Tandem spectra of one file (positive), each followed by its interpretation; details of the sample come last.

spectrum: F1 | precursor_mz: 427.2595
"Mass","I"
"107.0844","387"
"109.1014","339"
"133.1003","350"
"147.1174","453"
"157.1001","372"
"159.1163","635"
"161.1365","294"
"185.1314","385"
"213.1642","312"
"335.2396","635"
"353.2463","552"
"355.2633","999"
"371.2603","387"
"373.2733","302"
By mass alone: 147.1174 C11H15+, 109.1014 C8H13+. Eluted at 330 s.

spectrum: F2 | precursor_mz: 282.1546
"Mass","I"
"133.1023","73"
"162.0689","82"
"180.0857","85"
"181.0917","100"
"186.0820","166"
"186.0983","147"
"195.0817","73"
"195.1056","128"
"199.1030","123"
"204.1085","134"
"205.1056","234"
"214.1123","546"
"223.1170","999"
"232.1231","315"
Losses from the precursor: C6H6 to 204.1085. Eluted at 333 s.

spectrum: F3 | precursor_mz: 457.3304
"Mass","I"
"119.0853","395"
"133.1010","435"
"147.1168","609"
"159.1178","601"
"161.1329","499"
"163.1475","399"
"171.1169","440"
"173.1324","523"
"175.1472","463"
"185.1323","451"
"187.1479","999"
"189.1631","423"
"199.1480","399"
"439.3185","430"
Likely formula C29H44O4 ([M+H]+, ion C29H45O4+). Estimated probability 0.85. Eluted at 339 s.
Peaks: m/z 199.1480 C15H19+ | m/z 189.1631 C14H21+ | m/z 187.1479 C14H19+ | m/z 185.1323 C14H17+ | m/z 173.1324 C13H17+ | m/z 171.1169 C13H15+ | m/z 163.1475 C12H19+ | m/z 161.1329 C12H17+ | m/z 159.1178 C12H15+ | m/z 147.1168 C11H15+ | m/z 133.1010 C10H13+ | m/z 119.0853 C9H11+
Possible structures for C29H44O4 [M+H]+ (probability): 30-Norhederagenin, C=C1CCC2(C(=O)O)CCC3(C)C(=CCC4C5(C)CCC(O)C(C)(CO)C5CCC43C)C2C1: 0.17 | none of these: 0.83

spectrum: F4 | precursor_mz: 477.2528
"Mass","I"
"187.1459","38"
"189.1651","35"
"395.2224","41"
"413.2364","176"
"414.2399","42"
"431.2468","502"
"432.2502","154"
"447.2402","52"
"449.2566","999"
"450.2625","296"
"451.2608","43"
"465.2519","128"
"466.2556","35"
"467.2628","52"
Losses from the precursor: CH2O2 to 431.2468, CH2O2 + H2O to 413.2364. Eluted at 347 s.

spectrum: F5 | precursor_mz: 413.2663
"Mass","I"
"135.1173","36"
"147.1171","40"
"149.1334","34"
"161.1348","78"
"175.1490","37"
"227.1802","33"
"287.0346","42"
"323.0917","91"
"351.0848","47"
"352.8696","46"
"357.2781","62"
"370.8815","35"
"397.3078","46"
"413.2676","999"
Likely formula C24H38O4 ([M+Na]+, ion C24H38NaO4+). Eluted at 352 s.

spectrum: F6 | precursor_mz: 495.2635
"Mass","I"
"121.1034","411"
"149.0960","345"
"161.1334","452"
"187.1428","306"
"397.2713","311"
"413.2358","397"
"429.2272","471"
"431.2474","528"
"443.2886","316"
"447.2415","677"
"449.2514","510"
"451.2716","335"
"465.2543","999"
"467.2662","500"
Losses from the precursor: CH2O to 465.2543, CH2O2 + H2O to 431.2474. By mass alone: 149.0960 C10H13O+. Eluted at 354 s.

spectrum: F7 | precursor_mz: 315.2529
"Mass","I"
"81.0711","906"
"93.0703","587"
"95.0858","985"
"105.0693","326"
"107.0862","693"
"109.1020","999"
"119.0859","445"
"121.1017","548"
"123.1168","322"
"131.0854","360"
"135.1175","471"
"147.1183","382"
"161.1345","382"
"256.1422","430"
Likely formula C18H34O4 ([M+H]+, ion C18H35O4+). Estimated probability 0.85. Eluted at 360 s.
Peaks: m/z 135.1175 C10H15+ loss of C8H20O4 | m/z 131.0854 C10H11+ loss of C8H24O4 | m/z 123.1168 C9H15+ loss of C9H20O4 | m/z 121.1017 C9H13+ loss of C9H22O4 | m/z 119.0859 C9H11+ loss of C9H24O4 | m/z 109.1020 C8H13+ | m/z 107.0862 C8H11+ | m/z 105.0693 C8H9+ | m/z 95.0858 C7H11+ | m/z 93.0703 C7H9+

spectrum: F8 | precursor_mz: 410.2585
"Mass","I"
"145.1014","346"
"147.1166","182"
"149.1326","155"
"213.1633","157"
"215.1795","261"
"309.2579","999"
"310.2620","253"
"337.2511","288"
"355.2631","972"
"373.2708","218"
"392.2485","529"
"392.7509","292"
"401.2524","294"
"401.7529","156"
Losses from the precursor: H2O to 392.2485. By mass alone: 149.1326 C11H17+, 147.1166 C11H15+, 145.1014 C11H13+. Eluted at 365 s.

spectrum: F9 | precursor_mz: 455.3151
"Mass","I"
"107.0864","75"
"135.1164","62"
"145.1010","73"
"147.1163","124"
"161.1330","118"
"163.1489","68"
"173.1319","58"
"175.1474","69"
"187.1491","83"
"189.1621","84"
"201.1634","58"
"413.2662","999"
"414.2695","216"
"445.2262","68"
Best ion formula, uncertain: C29H43O4+. This scan alone may not settle the call. Eluted at 368 s.

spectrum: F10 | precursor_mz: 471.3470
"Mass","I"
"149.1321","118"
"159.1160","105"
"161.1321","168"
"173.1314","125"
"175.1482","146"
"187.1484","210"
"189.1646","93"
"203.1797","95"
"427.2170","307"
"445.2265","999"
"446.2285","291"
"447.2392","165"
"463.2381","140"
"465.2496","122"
The ion is C30H47O4+. Some main peaks are unassigned, so the spectrum may be mixed. Eluted at 368 s.

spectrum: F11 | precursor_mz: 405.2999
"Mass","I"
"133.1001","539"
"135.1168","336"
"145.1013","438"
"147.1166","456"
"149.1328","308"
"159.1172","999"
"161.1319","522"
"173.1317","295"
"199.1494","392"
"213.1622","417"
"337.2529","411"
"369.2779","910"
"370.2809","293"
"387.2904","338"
[M+H]+ of C25H40O4; probably COC(=O)CCC(C)C1CCC2C3CC(=O)C4CC(O)CCC4(C)C3CCC12C or a near isomer. Estimated probability 0.83. Eluted at 372 s.
Peaks: m/z 387.2904 C25H39O3+ loss of H2O | m/z 369.2779 C25H37O2+ loss of 2 H2O | m/z 337.2529 C24H33O+ loss of CH8O3 | m/z 173.1317 C13H17+ | m/z 161.1319 C12H17+ | m/z 159.1172 C12H15+ | m/z 149.1328 C11H17+ | m/z 147.1166 C11H15+ | m/z 145.1013 C11H13+ | m/z 135.1168 C10H15+
Possible structures for C25H40O4 [M+H]+ (probability): COC(=O)CCC(C)C1CCC2C3C(=O)CC4CC(O)CCC4(C)C3CCC12C: 0.24 | COC(=O)CCC(C)C1CCC2C3CC(=O)C4CC(O)CCC4(C)C3CCC12C: 0.08 | none of these: 0.68

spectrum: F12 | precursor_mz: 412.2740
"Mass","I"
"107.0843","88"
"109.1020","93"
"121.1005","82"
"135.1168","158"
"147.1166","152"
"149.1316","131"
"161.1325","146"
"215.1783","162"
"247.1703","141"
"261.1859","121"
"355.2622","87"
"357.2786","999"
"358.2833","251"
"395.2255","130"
By mass alone: 161.1325 C12H17+, 147.1166 C11H15+, 135.1168 C10H15+. Eluted at 384 s.

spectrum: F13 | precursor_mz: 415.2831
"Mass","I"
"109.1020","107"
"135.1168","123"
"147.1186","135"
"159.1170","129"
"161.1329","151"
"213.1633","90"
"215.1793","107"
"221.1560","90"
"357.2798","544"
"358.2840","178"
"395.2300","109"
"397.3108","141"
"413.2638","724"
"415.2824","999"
The ion is C24H40NaO4+. Eluted at 388 s.

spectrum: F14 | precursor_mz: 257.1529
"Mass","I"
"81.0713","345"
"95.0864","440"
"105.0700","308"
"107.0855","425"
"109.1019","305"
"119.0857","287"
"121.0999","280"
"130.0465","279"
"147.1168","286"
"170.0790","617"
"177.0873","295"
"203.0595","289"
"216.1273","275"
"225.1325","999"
By mass alone: 147.1168 C11H15+, 119.0857 C9H11+, 107.0855 C8H11+, 105.0700 C8H9+. Eluted at 391 s.

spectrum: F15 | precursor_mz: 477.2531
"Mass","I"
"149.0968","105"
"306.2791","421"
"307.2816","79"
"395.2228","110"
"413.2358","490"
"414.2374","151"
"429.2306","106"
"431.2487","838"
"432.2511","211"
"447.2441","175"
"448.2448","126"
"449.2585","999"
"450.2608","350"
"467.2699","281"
Candidate ion formulas, none certain: C24H37N4O4S+ (score 0.24, explains 55%). Losses from the precursor: CO to 449.2585, CH2O2 to 431.2487. By mass alone: 149.0968 C10H13O+. Eluted at 391 s.

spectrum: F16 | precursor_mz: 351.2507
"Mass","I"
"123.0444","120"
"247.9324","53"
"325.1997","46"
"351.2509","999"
A weak lead: FA 18:1;O2 methyl ester, C19H36O4, [M+Na]+. This ion alone may not settle the call. Estimated probability 0.53. Eluted at 410 s.
Peaks: m/z 351.2509 C19H36NaO4+ (precursor) | m/z 123.0444 C7H7O2+

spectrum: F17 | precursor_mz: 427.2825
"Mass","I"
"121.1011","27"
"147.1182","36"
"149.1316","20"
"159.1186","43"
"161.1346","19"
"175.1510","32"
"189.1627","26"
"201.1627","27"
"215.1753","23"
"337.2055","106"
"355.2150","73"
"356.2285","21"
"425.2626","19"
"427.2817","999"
The ion is C25H40NaO4+. This ion alone may not settle the call. Eluted at 422 s.

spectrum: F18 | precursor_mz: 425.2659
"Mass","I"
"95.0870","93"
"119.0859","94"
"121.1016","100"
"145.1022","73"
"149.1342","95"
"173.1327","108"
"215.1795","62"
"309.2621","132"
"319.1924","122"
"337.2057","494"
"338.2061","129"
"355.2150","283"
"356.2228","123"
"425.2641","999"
Best ion formula, uncertain: C25H38NaO4+. This scan alone may not settle the call. Eluted at 428 s.

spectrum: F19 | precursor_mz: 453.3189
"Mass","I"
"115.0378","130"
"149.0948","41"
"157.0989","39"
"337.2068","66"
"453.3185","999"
The ion is C24H46NaO6+. This scan alone may not settle the call. Eluted at 431 s.

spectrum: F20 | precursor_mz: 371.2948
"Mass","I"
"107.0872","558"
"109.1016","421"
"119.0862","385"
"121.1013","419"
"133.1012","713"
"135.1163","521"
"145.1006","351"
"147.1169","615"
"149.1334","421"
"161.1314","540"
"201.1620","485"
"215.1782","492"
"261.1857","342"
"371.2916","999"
By mass alone: 147.1169 C11H15+, 133.1012 C10H13+, 121.1013 C9H13+, 119.0862 C9H11+, 109.1016 C8H13+. Eluted at 438 s.

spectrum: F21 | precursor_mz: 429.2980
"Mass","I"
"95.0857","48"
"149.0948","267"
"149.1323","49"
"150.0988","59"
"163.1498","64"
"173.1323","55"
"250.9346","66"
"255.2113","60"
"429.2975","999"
Best ion formula, uncertain: C25H42NaO4+. This ion alone may not settle the call. Eluted at 440 s.

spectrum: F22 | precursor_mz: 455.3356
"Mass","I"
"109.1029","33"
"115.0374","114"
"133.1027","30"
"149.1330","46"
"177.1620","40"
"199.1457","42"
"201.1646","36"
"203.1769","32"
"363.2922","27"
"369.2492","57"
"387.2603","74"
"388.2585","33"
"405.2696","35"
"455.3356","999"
The ion is C24H48NaO6+. This scan alone may not settle the call. Eluted at 455 s.

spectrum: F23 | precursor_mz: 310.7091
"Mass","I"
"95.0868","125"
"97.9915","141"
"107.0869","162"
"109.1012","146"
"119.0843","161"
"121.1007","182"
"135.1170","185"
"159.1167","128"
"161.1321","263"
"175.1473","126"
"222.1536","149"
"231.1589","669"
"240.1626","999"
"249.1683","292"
By mass alone: 109.1012 C8H13+. Eluted at 456 s.

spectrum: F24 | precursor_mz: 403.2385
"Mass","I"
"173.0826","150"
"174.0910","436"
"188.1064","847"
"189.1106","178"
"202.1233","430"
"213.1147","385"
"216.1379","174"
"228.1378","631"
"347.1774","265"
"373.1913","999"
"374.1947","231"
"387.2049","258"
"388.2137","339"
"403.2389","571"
By mass alone: 173.0826 C9H9N4+. Eluted at 475 s.

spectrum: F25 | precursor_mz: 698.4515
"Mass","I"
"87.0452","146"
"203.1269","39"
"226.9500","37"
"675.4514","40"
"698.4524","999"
Reads as siloxane background ion. This scan alone may not settle the call. Estimated probability 0.93. Eluted at 576 s.

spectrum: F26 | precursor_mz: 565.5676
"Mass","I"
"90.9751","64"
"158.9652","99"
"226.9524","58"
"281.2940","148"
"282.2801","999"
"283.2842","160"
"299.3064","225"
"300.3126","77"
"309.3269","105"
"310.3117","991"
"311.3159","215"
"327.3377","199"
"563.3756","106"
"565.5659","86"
[M+H]+ of C36H72N2O2; probably N-[2-(hexadecanoylamino)ethyl]octadecanamide, CCCCCCCCCCCCCCCCCC(=O)NCCNC(=O)CCCCCCCCCCCCCCC or a near isomer. Estimated probability 0.73. Eluted at 617 s.
Peaks: m/z 565.5659 C36H73N2O2+ (precursor) | m/z 327.3377 C20H43N2O+ | m/z 310.3117 C20H40NO+ | m/z 309.3269 C20H41N2+ | m/z 299.3064 C18H39N2O+ | m/z 282.2801 C18H36NO+
Possible structures for C36H72N2O2 [M+H]+ (probability): N-[2-(hexadecanoylamino)ethyl]octadecanamide, CCCCCCCCCCCCCCCCCC(=O)NCCNC(=O)CCCCCCCCCCCCCCC: 0.73 | none of these: 0.27

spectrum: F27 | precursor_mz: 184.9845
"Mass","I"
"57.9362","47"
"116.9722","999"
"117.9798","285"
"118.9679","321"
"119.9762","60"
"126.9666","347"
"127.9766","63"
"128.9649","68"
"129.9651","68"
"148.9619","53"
Reads as inorganic or metal-containing ion. Estimated probability 0.80. Eluted at 635 s.

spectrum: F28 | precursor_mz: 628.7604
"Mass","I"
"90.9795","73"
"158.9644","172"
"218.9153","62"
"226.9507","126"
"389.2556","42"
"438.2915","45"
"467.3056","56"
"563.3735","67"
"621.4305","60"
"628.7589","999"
Reads as inorganic or metal-containing ion. Estimated probability 0.80. Eluted at 663 s.

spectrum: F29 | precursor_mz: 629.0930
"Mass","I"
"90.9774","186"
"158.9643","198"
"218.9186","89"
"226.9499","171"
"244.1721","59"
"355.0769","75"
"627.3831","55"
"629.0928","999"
Reads as inorganic or metal-containing ion. Estimated probability 0.80. Eluted at 666 s.

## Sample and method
Sample origin: Mus musculus
Mass spectrometer: maXis
Preparation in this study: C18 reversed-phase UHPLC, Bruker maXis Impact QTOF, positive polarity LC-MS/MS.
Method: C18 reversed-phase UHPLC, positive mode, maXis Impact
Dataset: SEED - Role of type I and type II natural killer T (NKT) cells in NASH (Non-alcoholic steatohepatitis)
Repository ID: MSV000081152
